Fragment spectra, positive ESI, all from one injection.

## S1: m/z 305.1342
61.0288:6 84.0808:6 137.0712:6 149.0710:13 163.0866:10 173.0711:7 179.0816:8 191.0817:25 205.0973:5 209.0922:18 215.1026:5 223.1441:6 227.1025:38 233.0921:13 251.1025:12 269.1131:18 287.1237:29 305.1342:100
Likely Deoxyfructosazine, OCC(O)C(O)Cc1cnc(C(O)C(O)C(O)CO)cn1 or a close isomer (C12H20N2O7, [M+H]+). tR 18 s.
Fragment ions: m/z 305.1342 C12H21N2O7+ (precursor); m/z 287.1237 C12H19N2O6+ loss of H2O; m/z 269.1131 C12H17N2O5+ loss of 2 H2O; m/z 251.1025 C12H15N2O4+ loss of 3 H2O; m/z 233.0921 C12H13N2O3+ loss of H8O4; m/z 227.1025 C10H15N2O4+ loss of C2H6O3; m/z 215.1026 C9H15N2O4+ loss of C3H6O3; m/z 209.0922 C10H13N2O3+ loss of C2H8O4; m/z 205.0973 C11H13N2O2+; m/z 191.0817 C10H11N2O2+; m/z 179.0816 C9H11N2O2+; m/z 173.0711 C10H9N2O+; m/z 163.0866 C9H11N2O+; m/z 149.0710 C8H9N2O+; m/z 137.0712 C7H9N2O+; m/z 84.0808 C5H10N+; m/z 61.0288 C2H5O2+
Possible structures for C12H20N2O7 [M+H]+ (probability): Deoxyfructosazine, OCC(O)C(O)Cc1cnc(C(O)C(O)C(O)CO)cn1: 11%; OCC(O)C(O)Cc1cncc(C(O)C(O)C(O)CO)n1: 11%; other: 78%

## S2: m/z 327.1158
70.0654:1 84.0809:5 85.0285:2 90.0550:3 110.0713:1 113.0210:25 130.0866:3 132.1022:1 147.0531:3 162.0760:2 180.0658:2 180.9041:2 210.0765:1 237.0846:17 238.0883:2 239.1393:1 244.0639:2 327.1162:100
Tentatively Deoxyfructosazine, OCC(O)C(O)Cc1cnc(C(O)C(O)C(O)CO)cn1 or a related isomer (C12H20N2O7, [M+Na]+). tR 17 s.
Fragment ions: m/z 327.1162 C12H20N2NaO7+ (precursor); m/z 237.0846 C9H14N2NaO4+ loss of C3H6O3; m/z 210.0765 C10H12NO4+; m/z 180.0658 C9H10NO3+; m/z 162.0760 C6H12NO4+; m/z 147.0531 C6H8N2NaO+; m/z 132.1022 C6H14NO2+; m/z 130.0866 C6H12NO2+; m/z 113.0210 C3H6NaO3+; m/z 90.0550 C3H8NO2+; m/z 85.0285 C4H5O2+; m/z 84.0809 C5H10N+; m/z 70.0654 C4H8N+
Possible structures for C12H20N2O7 [M+Na]+ (probability): Deoxyfructosazine, OCC(O)C(O)Cc1cnc(C(O)C(O)C(O)CO)cn1: 42%; OCC(O)C(O)Cc1cncc(C(O)C(O)C(O)CO)n1: 23%; other: 35%

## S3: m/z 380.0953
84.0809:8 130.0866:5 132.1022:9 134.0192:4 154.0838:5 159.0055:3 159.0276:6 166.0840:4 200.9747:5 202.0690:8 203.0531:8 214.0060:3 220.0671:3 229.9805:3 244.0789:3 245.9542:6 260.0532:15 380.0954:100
Small ions: 132.1022 C6H14NO2+, 130.0866 C6H12NO2+, 84.0809 C5H10N+. Formula: undetermined. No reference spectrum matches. tR 15 s.

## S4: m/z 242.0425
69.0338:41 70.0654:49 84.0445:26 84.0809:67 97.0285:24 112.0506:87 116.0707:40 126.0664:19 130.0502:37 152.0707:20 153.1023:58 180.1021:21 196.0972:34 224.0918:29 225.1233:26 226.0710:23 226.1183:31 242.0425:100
Small ions: 130.0502 C5H8NO3+, 126.0664 C5H8N3O+, 116.0707 C5H10NO2+, 112.0506 C4H6N3O+, 97.0285 C5H5O2+, 84.0809 C5H10N+, 84.0445 C4H6NO+, 70.0654 C4H8N+, 69.0338 C4H5O+. Formula: undetermined. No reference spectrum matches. tR 19 s.

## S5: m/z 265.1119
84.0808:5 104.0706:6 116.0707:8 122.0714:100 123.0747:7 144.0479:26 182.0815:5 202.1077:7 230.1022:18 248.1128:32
The ion is C12H17N4OS+. A better scan would help confirm this. tR 18 s.
Fragment ions: m/z 144.0479 C6H10NOS+; m/z 122.0714 C6H8N3+; m/z 84.0808 C5H10N+

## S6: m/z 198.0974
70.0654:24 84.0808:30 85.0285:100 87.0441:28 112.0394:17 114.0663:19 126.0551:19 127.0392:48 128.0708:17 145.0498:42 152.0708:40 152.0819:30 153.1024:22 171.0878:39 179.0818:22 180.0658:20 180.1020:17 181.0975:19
Tentative composition C6H16NO6+. tR 21 s.
Fragment ions: m/z 145.0498 C6H9O4+ loss of 2 H2O + NH3; m/z 127.0392 C6H7O3+ loss of H9NO3; m/z 126.0551 C6H8NO2+ loss of H8O4; m/z 112.0394 C5H6NO2+ loss of CH10O4; m/z 87.0441 C4H7O2+; m/z 85.0285 C4H5O2+; m/z 84.0808 C5H10N+; m/z 70.0654 C4H8N+

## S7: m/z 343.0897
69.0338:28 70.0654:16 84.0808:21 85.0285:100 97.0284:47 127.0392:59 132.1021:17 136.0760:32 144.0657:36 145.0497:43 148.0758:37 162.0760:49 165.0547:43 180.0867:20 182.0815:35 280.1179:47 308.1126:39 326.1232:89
Small ions: 145.0497 C6H9O4+, 144.0657 C6H10NO3+, 136.0760 C8H10NO+, 132.1021 C6H14NO2+, 127.0392 C6H7O3+, 97.0284 C5H5O2+, 85.0285 C4H5O2+, 84.0808 C5H10N+, 70.0654 C4H8N+, 69.0338 C4H5O+. Formula: undetermined. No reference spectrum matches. tR 18 s.

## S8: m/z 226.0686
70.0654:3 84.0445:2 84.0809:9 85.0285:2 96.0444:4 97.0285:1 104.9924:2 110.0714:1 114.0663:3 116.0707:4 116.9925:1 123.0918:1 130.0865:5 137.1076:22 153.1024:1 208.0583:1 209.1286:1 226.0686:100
Tentative composition C8H13NNaO5+. A better scan would help confirm this. tR 17 s.

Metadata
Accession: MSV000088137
